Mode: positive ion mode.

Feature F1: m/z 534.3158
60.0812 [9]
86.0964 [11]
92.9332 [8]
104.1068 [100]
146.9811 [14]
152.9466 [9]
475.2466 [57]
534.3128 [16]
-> Fragment formulas: 146.9811 C2H5NaO4P+, 104.1068 C5H14NO+. A weak lead: LPC 16:0;O, C24H50NO8P, [M+Na]+. Estimated probability 0.95. Observed at 657 s. CE 40.

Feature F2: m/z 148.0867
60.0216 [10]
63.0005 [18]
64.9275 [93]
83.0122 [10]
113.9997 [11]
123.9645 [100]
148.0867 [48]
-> Likely inorganic or metal-containing ion. This scan alone may not settle the call. Estimated probability 0.78. Observed at 658 s. CE 40.

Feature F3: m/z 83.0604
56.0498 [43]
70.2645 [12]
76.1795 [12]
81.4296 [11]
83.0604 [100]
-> Ion C4H7N2+, likely [M+H]+ of C4H6N2; structure open. This scan alone may not settle the call. Estimated probability 0.90. Observed at 659 s. CE 40.
Structure candidates for C4H6N2 [M+H]+, most likely first: 0.34 Fomepizole, Cc1cn[nH]c1; 0.06 4-methylimidazole, Cc1cnc[nH]1; 0.60 none of these

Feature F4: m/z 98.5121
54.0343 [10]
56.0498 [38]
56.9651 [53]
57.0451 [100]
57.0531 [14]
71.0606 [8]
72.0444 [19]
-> Not annotated. Observed at 659 s. CE 40.

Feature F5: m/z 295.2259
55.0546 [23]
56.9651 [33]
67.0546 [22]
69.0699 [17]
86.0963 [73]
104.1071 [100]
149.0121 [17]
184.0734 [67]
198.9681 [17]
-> Not annotated. Observed at 660 s. CE 40.

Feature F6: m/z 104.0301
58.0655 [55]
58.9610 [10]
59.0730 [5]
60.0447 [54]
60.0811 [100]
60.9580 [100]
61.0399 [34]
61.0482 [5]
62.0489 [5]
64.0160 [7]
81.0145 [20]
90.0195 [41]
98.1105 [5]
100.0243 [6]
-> Unknown. Observed at 661 s. CE 40.

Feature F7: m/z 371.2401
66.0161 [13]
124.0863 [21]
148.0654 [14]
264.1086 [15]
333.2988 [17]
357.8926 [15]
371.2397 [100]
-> Composition C18H36NaO6+; not identified further. This ion alone may not settle the call. Observed at 661 s. CE 40.

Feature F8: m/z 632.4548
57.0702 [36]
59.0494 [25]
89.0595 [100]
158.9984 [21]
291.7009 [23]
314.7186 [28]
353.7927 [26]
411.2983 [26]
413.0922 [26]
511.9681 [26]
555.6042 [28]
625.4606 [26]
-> Formula candidates: C34H66NO7S+, score 0.24. Observed at 662 s. CE 40.

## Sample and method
Organism: Canis lupus familiaris
Acquired on: Thermo Q Exactive Orbitrap
Material: serum
Run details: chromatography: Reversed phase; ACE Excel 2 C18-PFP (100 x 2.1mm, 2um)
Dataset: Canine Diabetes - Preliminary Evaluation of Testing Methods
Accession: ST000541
